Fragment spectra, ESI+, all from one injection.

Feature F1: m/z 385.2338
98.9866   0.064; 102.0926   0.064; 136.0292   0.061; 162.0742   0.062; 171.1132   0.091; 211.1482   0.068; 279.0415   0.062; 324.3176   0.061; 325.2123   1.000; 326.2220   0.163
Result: Neutral losses: C2H4O2 to 325.2123. Small ions: 171.1132 C8H15N2O2+. Retention time: 6.7 min.

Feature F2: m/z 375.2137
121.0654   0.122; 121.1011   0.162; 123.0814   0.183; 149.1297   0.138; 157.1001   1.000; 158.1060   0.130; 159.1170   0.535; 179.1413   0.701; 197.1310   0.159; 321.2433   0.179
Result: Tentative composition C20H32NaO5+. This scan alone may not settle the call. (p = 0.69). Retention time: 7.1 min.
Peak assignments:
  121.0654 C8H9O+
  121.1011 C9H13+
  123.0814 C8H11O+
  159.1170 C12H15+
  179.1413 C10H20NaO+

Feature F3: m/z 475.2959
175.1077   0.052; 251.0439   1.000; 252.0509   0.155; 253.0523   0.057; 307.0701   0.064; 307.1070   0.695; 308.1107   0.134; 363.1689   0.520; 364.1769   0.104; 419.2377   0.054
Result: Ion formula C28H44O4P+; adduct and structure open. This scan alone may not settle the call. Retention time: 7.2 min.

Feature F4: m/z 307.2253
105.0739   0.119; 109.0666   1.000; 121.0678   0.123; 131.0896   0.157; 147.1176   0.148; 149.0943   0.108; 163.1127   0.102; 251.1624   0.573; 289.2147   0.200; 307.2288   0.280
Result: Neutral losses: H2O to 289.2147, C4H8 to 251.1624. Retention time: 6.8 min.

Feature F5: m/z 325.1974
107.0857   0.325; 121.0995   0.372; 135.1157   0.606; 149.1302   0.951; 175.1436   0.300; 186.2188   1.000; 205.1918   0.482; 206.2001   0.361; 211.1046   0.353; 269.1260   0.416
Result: Small ions: 107.0857 C8H11+. Retention time: 6.8 min.

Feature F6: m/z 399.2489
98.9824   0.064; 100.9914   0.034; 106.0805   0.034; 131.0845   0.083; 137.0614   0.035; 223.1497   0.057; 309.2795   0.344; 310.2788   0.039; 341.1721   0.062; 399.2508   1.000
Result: Tentative composition C23H36NaO4+. Another ion of the same compound would help confirm this. Retention time: 6.6 min.

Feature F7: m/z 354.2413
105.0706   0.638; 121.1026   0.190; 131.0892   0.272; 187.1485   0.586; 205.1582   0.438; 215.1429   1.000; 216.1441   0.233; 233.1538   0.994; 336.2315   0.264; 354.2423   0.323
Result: Tentative composition C23H32NO2+. (p = 0.79). Retention time: 7.1 min.
Peak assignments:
  105.0706 C8H9+
  187.1485 C14H19+
  205.1582 C14H21O+
  215.1429 C15H19O+
  233.1538 C15H21O2+
  336.2315 C23H30NO+
  354.2423 precursor

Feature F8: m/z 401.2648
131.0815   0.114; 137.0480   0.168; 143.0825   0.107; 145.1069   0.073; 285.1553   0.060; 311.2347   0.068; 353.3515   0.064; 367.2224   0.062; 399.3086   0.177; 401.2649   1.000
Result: Tentative composition C23H38NaO4+. Another ion of the same compound would help confirm this. Retention time: 7.0 min.

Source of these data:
Organism listed for the study: Coral
MS platform: Q Exactive
Study: Coral Organelles
